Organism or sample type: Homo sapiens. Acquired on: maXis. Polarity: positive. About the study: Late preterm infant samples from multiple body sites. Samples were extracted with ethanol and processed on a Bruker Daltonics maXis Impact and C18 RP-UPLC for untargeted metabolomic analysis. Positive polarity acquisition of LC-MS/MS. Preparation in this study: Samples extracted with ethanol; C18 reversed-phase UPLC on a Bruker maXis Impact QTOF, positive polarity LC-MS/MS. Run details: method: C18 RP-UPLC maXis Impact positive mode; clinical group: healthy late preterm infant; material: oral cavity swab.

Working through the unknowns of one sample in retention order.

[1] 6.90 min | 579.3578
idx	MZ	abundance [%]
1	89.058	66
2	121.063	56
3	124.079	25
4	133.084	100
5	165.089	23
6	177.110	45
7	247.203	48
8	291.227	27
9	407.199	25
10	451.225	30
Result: Small ions: 89.058 C4H9O2+. Possible markers: 89.058 (polyethylene glycol unit).

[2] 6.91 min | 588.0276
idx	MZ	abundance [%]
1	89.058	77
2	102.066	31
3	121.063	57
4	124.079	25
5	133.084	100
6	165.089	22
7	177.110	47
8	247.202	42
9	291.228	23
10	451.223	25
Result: Small ions: 89.058 C4H9O2+. Possible markers: 89.058 (polyethylene glycol unit).

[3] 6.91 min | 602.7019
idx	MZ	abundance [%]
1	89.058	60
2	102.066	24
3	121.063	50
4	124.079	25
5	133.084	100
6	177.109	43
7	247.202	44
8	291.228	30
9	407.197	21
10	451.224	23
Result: Small ions: 89.058 C4H9O2+. Possible markers: 89.058 (polyethylene glycol unit).

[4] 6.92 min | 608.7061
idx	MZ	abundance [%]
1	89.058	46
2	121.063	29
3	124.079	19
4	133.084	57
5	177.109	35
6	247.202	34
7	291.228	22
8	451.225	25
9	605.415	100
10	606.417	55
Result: Small ions: 89.058 C4H9O2+. Possible markers: 89.058 (polyethylene glycol unit).

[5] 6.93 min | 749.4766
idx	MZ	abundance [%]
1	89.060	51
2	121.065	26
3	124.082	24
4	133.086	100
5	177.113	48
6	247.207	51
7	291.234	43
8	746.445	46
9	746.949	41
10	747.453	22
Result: Small ions: 89.060 C4H9O2+. Possible markers: 89.060 (polyethylene glycol unit).

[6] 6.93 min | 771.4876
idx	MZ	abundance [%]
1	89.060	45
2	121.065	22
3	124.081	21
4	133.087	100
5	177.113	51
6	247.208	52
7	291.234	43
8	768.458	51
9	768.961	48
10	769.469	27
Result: Small ions: 89.060 C4H9O2+. Possible markers: 89.060 (polyethylene glycol unit).

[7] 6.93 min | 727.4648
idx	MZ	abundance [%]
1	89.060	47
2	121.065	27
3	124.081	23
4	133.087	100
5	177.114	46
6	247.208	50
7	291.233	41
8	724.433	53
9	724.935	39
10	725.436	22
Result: Small ions: 89.060 C4H9O2+. Possible markers: 89.060 (polyethylene glycol unit).

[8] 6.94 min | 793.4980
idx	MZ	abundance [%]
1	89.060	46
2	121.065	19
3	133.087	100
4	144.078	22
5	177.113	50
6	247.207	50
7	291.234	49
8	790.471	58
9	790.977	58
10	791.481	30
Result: Small ions: 89.060 C4H9O2+. Possible markers: 89.060 (polyethylene glycol unit).

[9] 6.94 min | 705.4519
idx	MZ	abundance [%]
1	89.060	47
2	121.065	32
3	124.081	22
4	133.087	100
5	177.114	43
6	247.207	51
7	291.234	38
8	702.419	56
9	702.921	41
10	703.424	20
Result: Small ions: 89.060 C4H9O2+. Possible markers: 89.060 (polyethylene glycol unit).

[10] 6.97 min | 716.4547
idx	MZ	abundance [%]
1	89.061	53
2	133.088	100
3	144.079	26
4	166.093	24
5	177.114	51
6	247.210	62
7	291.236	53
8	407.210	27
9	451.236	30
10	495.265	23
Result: Small ions: 89.061 C4H9O2+. Possible markers: 89.061 (polyethylene glycol unit).

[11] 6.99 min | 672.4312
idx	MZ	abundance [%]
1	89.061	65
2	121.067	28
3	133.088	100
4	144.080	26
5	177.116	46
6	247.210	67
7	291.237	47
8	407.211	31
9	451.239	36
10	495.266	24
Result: Small ions: 89.061 C4H9O2+. Possible markers: 89.061 (polyethylene glycol unit).

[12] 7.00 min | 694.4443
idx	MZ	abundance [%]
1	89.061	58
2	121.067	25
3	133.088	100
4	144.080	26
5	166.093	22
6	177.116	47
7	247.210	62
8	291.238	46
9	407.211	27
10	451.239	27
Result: Small ions: 89.061 C4H9O2+. Possible markers: 89.061 (polyethylene glycol unit).

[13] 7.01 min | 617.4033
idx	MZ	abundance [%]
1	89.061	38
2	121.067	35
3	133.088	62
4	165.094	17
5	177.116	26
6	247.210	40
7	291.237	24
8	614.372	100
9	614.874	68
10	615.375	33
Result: Small ions: 89.061 C4H9O2+. Possible markers: 89.061 (polyethylene glycol unit).

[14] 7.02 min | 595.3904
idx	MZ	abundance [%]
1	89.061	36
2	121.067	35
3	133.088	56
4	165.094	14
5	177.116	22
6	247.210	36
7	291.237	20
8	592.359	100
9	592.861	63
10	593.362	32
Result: Small ions: 89.061 C4H9O2+. Possible markers: 89.061 (polyethylene glycol unit).

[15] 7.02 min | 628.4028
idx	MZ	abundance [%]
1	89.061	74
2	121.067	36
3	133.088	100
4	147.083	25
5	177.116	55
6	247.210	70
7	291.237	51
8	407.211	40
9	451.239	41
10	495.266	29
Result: Small ions: 89.061 C4H9O2+. Possible markers: 89.061 (polyethylene glycol unit).

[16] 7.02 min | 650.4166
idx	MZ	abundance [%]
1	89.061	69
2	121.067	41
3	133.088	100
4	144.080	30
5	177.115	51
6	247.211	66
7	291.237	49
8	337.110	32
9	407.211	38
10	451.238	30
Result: Small ions: 89.061 C4H9O2+. Possible markers: 89.061 (polyethylene glycol unit).

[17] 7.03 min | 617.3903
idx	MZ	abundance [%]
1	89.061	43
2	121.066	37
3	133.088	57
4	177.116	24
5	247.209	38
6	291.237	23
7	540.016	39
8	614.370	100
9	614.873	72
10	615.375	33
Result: Small ions: 89.061 C4H9O2+. Possible markers: 89.061 (polyethylene glycol unit).

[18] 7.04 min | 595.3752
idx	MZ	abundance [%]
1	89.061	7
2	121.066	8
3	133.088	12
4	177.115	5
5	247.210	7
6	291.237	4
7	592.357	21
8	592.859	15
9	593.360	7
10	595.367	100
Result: Small ions: 89.061 C4H9O2+. Possible markers: 89.061 (polyethylene glycol unit).

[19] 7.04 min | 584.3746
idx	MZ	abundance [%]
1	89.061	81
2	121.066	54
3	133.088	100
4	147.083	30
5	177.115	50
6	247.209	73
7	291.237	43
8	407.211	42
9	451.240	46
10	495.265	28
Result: Small ions: 89.061 C4H9O2+. Possible markers: 89.061 (polyethylene glycol unit).

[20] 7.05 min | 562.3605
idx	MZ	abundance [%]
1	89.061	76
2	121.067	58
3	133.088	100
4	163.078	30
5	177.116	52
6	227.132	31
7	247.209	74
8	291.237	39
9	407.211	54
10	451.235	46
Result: Small ions: 89.061 C4H9O2+. Possible markers: 89.061 (polyethylene glycol unit).

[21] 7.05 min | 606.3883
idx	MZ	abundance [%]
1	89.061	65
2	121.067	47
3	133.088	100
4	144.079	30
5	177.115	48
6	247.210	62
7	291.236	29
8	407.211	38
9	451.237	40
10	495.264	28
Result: Small ions: 89.061 C4H9O2+. Possible markers: 89.061 (polyethylene glycol unit).

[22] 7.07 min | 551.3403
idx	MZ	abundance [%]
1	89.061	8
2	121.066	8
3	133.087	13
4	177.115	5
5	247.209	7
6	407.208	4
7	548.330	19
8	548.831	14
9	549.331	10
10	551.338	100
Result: Small ions: 89.061 C4H9O2+. Possible markers: 89.061 (polyethylene glycol unit).

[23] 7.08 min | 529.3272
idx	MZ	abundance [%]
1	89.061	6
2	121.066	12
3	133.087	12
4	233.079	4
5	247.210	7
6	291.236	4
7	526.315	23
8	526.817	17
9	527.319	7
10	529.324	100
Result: Composition C26H51NaO7P+; not identified further. Another ion of the same compound would help confirm this.

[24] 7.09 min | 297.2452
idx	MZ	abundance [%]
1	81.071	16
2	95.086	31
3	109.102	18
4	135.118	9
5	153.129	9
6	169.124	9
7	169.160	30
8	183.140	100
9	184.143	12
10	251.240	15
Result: Ion C18H33O3+, likely [M+H]+ of C18H32O3; structure open.
Fragment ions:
  m/z 251.240 C17H31O+ (loss of CH2O2)
  m/z 183.140 C11H19O2+ (loss of C7H14O)
  m/z 169.160 C11H21O+ (loss of C7H12O2)
  m/z 169.124 C10H17O2+ (loss of C8H16O)
  m/z 153.129 C10H17O+ (loss of C8H16O2)
  m/z 135.118 C10H15+ (loss of C8H18O3)
  m/z 109.102 C8H13+ (loss of C10H20O3)
  m/z 95.086 C7H11+
  m/z 81.071 C6H9+

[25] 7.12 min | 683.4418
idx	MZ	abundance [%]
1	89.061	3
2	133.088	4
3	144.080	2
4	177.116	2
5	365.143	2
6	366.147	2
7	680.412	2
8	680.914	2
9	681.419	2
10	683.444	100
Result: Tentative composition C35H64NaO11+. A better scan would help confirm this.
Fragment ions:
  m/z 133.088 C6H13O3+
  m/z 89.061 C4H9O2+
Possible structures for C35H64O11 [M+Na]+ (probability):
  CCCCCCCCCc1ccc(OCCOCCOCCOCCOCCOCCOCCOCCOCCOCCO)cc1, p=0.36
  none of these, p=0.64

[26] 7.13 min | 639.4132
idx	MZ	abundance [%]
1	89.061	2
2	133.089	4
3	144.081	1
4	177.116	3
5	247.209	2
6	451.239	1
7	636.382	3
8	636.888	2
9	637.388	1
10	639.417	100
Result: Tentative composition C33H60NaO10+. A better scan would help confirm this.

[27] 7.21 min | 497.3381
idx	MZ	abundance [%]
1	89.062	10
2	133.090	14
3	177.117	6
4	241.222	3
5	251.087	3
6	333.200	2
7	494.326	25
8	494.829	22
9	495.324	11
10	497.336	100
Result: Small ions: 89.062 C4H9O2+. Possible markers: 89.062 (polyethylene glycol unit).

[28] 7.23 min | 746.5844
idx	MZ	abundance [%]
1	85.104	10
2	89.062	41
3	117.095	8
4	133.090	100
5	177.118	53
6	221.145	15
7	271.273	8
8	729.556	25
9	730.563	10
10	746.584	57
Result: Losses from the precursor: NH3 to 729.556.

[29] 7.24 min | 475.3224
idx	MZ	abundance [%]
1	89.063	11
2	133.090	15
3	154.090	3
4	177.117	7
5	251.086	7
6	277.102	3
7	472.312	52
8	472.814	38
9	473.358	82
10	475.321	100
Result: Tentative composition C27H43N2O5+. This spectrum alone may not be enough to confirm it. Some main peaks are unassigned, so the spectrum may be mixed.

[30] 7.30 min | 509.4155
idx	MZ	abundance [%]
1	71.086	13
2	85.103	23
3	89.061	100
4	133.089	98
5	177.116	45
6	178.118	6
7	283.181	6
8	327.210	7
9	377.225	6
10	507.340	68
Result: Small ions: 89.061 C4H9O2+, 85.103 C6H13+, 71.086 C5H11+. Possible markers: 89.061 (polyethylene glycol unit).

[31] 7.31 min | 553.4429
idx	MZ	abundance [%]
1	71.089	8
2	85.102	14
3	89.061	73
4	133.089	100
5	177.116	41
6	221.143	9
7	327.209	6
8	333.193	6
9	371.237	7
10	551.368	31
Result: Tentative composition C28H61N2O8+. Another ion of the same compound would help confirm this.
Fragment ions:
  m/z 371.237 C15H35N2O8+ (loss of C13H26)
  m/z 85.102 C6H13+

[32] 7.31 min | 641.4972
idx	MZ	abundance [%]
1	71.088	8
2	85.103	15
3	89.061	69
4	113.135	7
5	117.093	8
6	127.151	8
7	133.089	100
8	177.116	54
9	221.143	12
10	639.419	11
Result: Small ions: 89.061 C4H9O2+, 85.103 C6H13+. Possible markers: 89.061 (polyethylene glycol unit).

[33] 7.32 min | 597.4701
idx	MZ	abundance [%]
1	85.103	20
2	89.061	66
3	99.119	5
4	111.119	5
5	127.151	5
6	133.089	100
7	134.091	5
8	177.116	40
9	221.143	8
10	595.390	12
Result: Small ions: 89.061 C4H9O2+, 85.103 C6H13+. Possible markers: 89.061 (polyethylene glycol unit).

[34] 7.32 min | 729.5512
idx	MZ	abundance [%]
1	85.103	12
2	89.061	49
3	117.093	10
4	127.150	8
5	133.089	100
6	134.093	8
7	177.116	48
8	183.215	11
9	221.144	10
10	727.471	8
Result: Small ions: 117.093 C6H13O2+, 89.061 C4H9O2+, 85.103 C6H13+. Possible markers: 89.061 (polyethylene glycol unit).
